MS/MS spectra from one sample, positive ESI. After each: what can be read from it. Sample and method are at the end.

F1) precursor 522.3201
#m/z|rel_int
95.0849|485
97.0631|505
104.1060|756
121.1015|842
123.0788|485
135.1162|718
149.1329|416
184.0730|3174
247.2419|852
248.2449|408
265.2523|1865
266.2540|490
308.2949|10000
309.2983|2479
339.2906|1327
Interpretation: C25H49NO8P+; most likely C25H48NO8P as [M+H]+. No structure assigned. Class: Glycerophospholipids. Eluted at 5.4 min.
Candidates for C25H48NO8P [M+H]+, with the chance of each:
- 22% CCCCCCC=CCCCCCCCCCC(=O)NCCOP(=O)(O)OCC(O)COC(C)=O
- 19% CCCCCCCCC=CCCCCCCCC(=O)NCCOP(=O)(O)OCC(O)COC(C)=O
- 59% other
Peak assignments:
- 95.0849: C7H11+
- 104.1060: C5H14NO+
- 121.1015: C9H13+
- 135.1162: C10H15+
- 149.1329: C11H17+
- 184.0730: C5H15NO4P+
- 247.2419: C18H31+
- 265.2523: C18H33O+
- 308.2949: C20H38NO+
- 339.2906: C24H37N+•

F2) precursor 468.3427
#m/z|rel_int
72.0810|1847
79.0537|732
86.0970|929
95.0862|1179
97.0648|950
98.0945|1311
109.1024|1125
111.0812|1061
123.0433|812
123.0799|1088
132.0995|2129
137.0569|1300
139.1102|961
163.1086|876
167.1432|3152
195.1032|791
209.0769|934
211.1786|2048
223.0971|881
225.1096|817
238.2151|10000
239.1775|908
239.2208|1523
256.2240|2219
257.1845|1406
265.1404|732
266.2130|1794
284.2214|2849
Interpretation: Ion formula probably C25H46N3O5+. Eluted at 5.2 min.
Candidates, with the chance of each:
- 22% Beauveriolide VIII, CCCCCCC(C)C1CC(=O)NC(C(C)C)C(=O)NC(C)C(=O)NC(C(C)CC)C(=O)O1 as [M+H]+
- 16% Beauverolide P, CCCCCCC(C)C1CC(=O)NC(C(C)C)C(=O)NC(C)C(=O)NC(CC(C)C)C(=O)O1 as [M+H]+
- 6% CCOC(=O)CC(O)C(CC(C)C)NC(=O)C(NC(=O)C(NC(=O)CC(C)C)C(C)C)C(C)C as [M+H-H2O]+
- 56% other
Peak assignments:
- 72.0810: C4H10N+
- 79.0537: C6H7+
- 86.0970: C5H12N+
- 95.0862: C7H11+
- 97.0648: C6H9O+
- 167.1432: C11H19O+
- 238.2151: C15H28NO+
- 239.1775: C18H23+
- 257.1845: C13H25N2O3+
- 284.2214: C16H30NO3+

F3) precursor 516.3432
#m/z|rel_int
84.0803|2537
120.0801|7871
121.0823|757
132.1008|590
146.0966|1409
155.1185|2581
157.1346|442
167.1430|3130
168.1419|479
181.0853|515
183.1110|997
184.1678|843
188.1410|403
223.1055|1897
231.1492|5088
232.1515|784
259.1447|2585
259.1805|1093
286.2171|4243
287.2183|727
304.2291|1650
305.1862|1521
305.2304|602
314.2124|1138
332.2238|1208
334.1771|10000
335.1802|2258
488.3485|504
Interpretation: Ion formula probably C29H46N3O5+. Eluted at 5.3 min.
Candidates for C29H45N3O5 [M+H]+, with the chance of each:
- 10% Beauverolide-La, CCCCCCC(C)C1CC(=O)NC(Cc2ccccc2)C(=O)NC(C)C(=O)NC(C(C)CC)C(=O)O1
- 8% Beauverolide L, CCCCCCC(C)C1CC(=O)NC(Cc2ccccc2)C(=O)NC(C)C(=O)NC(CC(C)C)C(=O)O1
- 82% other
Peak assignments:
- 84.0803: C5H10N+
- 120.0801: C8H10N+
- 132.1008: C6H14NO2+
- 146.0966: C10H12N+
- 167.1430: C11H19O+
- 181.0853: C10H13O3+
- 231.1492: C14H19N2O+
- 259.1805: C16H23N2O+
- 286.2171: C19H28NO+
- 305.1862: C17H25N2O3+
- 334.1771: C19H26O5+•
- 488.3485: C28H46N3O4+

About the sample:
Sample origin: Engyodontium album
MS platform: impact HD
Preparation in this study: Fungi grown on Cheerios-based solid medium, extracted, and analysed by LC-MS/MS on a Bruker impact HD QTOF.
Medium: Cheerios-based medium
Material: fungal culture extract
Title: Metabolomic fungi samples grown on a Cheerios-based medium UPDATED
Keywords: Metabolomic, fungi, Microbes, Cheerios
MassIVE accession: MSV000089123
